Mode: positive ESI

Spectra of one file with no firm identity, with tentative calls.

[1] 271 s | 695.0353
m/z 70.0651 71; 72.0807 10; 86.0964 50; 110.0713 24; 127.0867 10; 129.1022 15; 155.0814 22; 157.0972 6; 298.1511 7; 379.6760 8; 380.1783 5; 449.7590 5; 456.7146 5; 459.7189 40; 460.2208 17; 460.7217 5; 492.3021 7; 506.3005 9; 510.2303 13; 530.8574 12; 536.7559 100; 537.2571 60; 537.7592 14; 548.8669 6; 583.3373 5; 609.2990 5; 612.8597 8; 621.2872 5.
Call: Small ions: 157.0972 C7H13N2O2+, 155.0814 C7H11N2O2+, 129.1022 C6H13N2O+, 127.0867 C6H11N2O+, 110.0713 C5H8N3+, 86.0964 C5H12N+, 72.0807 C4H10N+, 70.0651 C4H8N+. Often a marker: 110.0713 (histidine immonium), 86.0964 (leucine or isoleucine immonium), 70.0651 (proline immonium); isomers are possible.

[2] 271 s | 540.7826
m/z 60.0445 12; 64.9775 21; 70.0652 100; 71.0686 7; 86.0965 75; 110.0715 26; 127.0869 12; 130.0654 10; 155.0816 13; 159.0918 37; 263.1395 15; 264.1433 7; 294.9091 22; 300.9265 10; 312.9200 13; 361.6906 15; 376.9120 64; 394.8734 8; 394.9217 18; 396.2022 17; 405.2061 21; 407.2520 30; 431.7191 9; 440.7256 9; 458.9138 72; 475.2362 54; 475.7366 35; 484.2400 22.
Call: Small ions: 159.0918 C10H11N2+, 155.0816 C7H11N2O2+, 130.0654 C9H8N+, 127.0869 C6H11N2O+, 110.0715 C5H8N3+, 86.0965 C5H12N+, 70.0652 C4H8N+, 60.0445 C2H6NO+. Often a marker: 159.0918 (tryptophan immonium), 110.0715 (histidine immonium), 86.0965 (leucine or isoleucine immonium); isomers are possible.

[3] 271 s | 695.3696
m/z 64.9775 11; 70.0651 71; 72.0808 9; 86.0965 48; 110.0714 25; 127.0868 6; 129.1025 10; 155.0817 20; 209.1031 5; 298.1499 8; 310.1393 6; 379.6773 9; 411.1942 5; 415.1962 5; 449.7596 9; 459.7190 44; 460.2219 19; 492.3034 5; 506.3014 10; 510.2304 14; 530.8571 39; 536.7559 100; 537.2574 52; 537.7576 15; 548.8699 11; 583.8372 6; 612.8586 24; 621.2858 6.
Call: Small ions: 155.0817 C7H11N2O2+, 129.1025 C6H13N2O+, 127.0868 C6H11N2O+, 110.0714 C5H8N3+, 86.0965 C5H12N+, 72.0808 C4H10N+, 70.0651 C4H8N+. Often a marker: 110.0714 (histidine immonium), 86.0965 (leucine or isoleucine immonium), 70.0651 (proline immonium); isomers are possible.

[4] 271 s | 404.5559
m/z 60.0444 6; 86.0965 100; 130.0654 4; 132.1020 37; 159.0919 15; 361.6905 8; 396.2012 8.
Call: Small ions: 159.0919 C10H11N2+, 132.1020 C6H14NO2+, 86.0965 C5H12N+, 60.0444 C2H6NO+. Often a marker: 86.0965 (leucine or isoleucine immonium); isomers are possible.

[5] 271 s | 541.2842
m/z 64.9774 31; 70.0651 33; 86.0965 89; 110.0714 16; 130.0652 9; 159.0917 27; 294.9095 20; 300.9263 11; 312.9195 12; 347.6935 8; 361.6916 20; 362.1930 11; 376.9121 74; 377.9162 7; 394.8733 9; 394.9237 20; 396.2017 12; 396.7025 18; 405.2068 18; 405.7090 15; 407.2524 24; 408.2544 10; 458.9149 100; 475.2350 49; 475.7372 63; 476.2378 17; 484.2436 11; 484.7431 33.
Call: Small ions: 159.0917 C10H11N2+, 130.0652 C9H8N+, 110.0714 C5H8N3+, 86.0965 C5H12N+, 70.0651 C4H8N+. Often a marker: 159.0917 (tryptophan immonium), 110.0714 (histidine immonium), 86.0965 (leucine or isoleucine immonium); isomers are possible.

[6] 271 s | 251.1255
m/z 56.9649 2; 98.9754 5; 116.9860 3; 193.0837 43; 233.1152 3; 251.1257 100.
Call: Tentative formulas, best first: C12H20NaO4+, score 0.08.

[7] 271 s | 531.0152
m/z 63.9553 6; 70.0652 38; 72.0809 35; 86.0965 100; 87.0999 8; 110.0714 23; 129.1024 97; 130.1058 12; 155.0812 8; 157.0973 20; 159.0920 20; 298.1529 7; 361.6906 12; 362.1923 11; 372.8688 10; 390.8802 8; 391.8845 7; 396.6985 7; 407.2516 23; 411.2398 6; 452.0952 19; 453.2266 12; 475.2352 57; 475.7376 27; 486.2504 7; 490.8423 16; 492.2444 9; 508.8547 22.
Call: Small ions: 159.0920 C10H11N2+, 157.0973 C7H13N2O2+, 155.0812 C7H11N2O2+, 129.1024 C6H13N2O+, 110.0714 C5H8N3+, 86.0965 C5H12N+, 72.0809 C4H10N+, 70.0652 C4H8N+. Often a marker: 159.0920 (tryptophan immonium), 110.0714 (histidine immonium), 86.0965 (leucine or isoleucine immonium); isomers are possible.

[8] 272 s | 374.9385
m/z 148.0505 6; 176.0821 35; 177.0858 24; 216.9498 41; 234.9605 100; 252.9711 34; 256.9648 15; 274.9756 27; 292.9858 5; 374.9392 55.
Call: Reads as inorganic or metal-containing ion. Confidence 0.80.

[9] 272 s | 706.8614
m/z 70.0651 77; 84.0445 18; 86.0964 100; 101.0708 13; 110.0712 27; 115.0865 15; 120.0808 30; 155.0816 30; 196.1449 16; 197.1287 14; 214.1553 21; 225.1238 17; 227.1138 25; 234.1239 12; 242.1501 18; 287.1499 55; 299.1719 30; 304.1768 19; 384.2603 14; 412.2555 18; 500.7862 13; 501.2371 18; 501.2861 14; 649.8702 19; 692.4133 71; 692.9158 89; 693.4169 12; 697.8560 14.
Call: Small ions: 155.0816 C7H11N2O2+, 120.0808 C8H10N+, 115.0865 C5H11N2O+, 110.0712 C5H8N3+, 101.0708 C4H9N2O+, 86.0964 C5H12N+, 84.0445 C4H6NO+, 70.0651 C4H8N+. Often a marker: 120.0808 (phenylalanine immonium), 110.0712 (histidine immonium), 86.0964 (leucine or isoleucine immonium); isomers are possible.

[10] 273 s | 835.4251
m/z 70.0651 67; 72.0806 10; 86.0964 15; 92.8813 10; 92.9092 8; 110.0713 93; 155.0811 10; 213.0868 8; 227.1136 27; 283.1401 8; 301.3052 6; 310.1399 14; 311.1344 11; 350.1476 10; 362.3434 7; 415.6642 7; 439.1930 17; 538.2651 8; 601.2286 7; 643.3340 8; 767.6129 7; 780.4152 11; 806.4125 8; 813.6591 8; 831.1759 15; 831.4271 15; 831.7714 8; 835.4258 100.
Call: Small ions: 110.0713 C5H8N3+, 86.0964 C5H12N+, 72.0806 C4H10N+, 70.0651 C4H8N+. Often a marker: 110.0713 (histidine immonium), 86.0964 (leucine or isoleucine immonium), 70.0651 (proline immonium); isomers are possible.

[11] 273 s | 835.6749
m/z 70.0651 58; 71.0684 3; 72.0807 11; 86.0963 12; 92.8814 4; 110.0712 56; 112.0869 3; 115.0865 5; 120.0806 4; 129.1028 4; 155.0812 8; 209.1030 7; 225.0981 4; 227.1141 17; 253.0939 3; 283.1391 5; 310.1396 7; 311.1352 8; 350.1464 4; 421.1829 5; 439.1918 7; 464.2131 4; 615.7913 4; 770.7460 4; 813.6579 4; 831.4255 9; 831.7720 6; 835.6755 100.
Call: Small ions: 155.0812 C7H11N2O2+, 120.0806 C8H10N+, 115.0865 C5H11N2O+, 112.0869 C5H10N3+, 110.0712 C5H8N3+, 86.0963 C5H12N+, 72.0807 C4H10N+, 70.0651 C4H8N+. Often a marker: 110.0712 (histidine immonium), 86.0963 (leucine or isoleucine immonium), 70.0651 (proline immonium); isomers are possible.

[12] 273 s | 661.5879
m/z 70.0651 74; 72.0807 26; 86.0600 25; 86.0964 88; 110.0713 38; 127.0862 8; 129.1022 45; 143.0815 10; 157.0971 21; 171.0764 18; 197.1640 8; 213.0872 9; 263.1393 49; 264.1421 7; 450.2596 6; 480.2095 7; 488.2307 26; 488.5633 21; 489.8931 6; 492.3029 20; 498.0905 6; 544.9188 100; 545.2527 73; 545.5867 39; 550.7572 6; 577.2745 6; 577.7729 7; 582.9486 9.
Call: Small ions: 171.0764 C7H11N2O3+, 157.0971 C7H13N2O2+, 143.0815 C6H11N2O2+, 129.1022 C6H13N2O+, 127.0862 C6H11N2O+, 110.0713 C5H8N3+, 86.0964 C5H12N+, 86.0600 C4H8NO+, 72.0807 C4H10N+, 70.0651 C4H8N+. Often a marker: 110.0713 (histidine immonium), 86.0964 (leucine or isoleucine immonium), 70.0651 (proline immonium); isomers are possible.

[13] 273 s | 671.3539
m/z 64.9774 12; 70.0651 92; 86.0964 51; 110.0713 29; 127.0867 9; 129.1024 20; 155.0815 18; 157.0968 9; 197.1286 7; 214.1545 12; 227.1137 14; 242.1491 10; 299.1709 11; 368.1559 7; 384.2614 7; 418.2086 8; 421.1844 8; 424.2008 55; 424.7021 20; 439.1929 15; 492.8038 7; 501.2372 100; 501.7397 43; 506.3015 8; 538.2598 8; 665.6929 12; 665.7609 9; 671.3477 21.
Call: Small ions: 157.0968 C7H13N2O2+, 155.0815 C7H11N2O2+, 129.1024 C6H13N2O+, 127.0867 C6H11N2O+, 110.0713 C5H8N3+, 86.0964 C5H12N+, 70.0651 C4H8N+. Often a marker: 110.0713 (histidine immonium), 86.0964 (leucine or isoleucine immonium), 70.0651 (proline immonium); isomers are possible.

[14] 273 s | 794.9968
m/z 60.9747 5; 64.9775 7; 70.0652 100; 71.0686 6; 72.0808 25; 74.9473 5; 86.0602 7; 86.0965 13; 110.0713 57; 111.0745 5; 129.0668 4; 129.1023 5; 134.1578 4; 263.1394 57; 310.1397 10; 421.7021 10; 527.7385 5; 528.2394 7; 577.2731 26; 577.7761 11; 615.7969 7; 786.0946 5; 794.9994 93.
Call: Small ions: 110.0713 C5H8N3+, 86.0965 C5H12N+, 86.0602 C4H8NO+, 72.0808 C4H10N+, 70.0652 C4H8N+. Often a marker: 110.0713 (histidine immonium), 70.0652 (proline immonium); isomers are possible.

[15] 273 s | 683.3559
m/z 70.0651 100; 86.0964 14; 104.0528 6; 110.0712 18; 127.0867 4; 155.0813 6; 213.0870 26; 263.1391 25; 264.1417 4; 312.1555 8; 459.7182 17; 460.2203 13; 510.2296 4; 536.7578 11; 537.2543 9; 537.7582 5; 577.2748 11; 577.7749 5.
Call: Small ions: 155.0813 C7H11N2O2+, 110.0712 C5H8N3+, 86.0964 C5H12N+, 70.0651 C4H8N+. Often a marker: 110.0712 (histidine immonium), 70.0651 (proline immonium); isomers are possible.

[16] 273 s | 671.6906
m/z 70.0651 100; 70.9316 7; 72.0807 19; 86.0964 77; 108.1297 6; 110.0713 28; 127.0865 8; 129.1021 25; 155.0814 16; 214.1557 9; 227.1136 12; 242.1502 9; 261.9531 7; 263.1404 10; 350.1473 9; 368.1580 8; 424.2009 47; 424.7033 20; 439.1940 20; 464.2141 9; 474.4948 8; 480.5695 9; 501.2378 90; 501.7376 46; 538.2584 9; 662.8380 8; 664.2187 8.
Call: Small ions: 155.0814 C7H11N2O2+, 129.1021 C6H13N2O+, 127.0865 C6H11N2O+, 110.0713 C5H8N3+, 86.0964 C5H12N+, 72.0807 C4H10N+, 70.0651 C4H8N+. Often a marker: 110.0713 (histidine immonium), 86.0964 (leucine or isoleucine immonium), 70.0651 (proline immonium); isomers are possible.

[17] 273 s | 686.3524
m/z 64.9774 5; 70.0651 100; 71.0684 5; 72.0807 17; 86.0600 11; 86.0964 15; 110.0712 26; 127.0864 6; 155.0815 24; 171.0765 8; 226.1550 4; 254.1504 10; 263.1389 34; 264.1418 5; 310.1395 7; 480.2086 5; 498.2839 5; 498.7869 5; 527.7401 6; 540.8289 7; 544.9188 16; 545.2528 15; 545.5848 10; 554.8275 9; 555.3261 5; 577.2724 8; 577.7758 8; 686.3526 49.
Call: Small ions: 171.0765 C7H11N2O3+, 155.0815 C7H11N2O2+, 127.0864 C6H11N2O+, 110.0712 C5H8N3+, 86.0964 C5H12N+, 86.0600 C4H8NO+, 72.0807 C4H10N+, 70.0651 C4H8N+. Often a marker: 110.0712 (histidine immonium), 86.0964 (leucine or isoleucine immonium), 70.0651 (proline immonium); isomers are possible.

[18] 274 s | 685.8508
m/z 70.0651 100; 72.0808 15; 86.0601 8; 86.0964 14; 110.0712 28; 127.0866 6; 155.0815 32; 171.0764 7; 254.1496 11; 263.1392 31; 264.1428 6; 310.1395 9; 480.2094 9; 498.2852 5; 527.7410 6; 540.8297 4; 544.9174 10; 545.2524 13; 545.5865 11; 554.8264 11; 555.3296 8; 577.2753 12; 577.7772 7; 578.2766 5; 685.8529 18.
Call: Small ions: 171.0764 C7H11N2O3+, 155.0815 C7H11N2O2+, 127.0866 C6H11N2O+, 110.0712 C5H8N3+, 86.0964 C5H12N+, 86.0601 C4H8NO+, 72.0808 C4H10N+, 70.0651 C4H8N+. Often a marker: 110.0712 (histidine immonium), 70.0651 (proline immonium); isomers are possible.

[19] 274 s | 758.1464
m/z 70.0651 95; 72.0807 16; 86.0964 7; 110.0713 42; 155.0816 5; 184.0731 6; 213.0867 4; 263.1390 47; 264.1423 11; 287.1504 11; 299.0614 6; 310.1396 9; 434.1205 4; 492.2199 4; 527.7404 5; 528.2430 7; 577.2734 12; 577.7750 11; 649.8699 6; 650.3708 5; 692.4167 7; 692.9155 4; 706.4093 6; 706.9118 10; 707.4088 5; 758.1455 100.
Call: Small ions: 155.0816 C7H11N2O2+, 110.0713 C5H8N3+, 86.0964 C5H12N+, 72.0807 C4H10N+, 70.0651 C4H8N+. Often a marker: 110.0713 (histidine immonium), 70.0651 (proline immonium); isomers are possible.
